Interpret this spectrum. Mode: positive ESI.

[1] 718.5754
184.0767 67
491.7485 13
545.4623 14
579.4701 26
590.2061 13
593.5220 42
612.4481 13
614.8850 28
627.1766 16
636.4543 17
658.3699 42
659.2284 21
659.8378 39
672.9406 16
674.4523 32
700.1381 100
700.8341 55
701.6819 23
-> Ion formula probably C40H81NO7P+. RT = 82.4 min

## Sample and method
Sample origin: Homo sapiens
Acquired on: LTQ Orbitrap Velos
Method: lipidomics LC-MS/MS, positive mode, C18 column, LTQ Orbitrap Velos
Time: 36 h
Extract: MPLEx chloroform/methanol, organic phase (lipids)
Strain: Calu-3
Material: cultured lung cells, lipid extract
Treatment: mock infection
Project: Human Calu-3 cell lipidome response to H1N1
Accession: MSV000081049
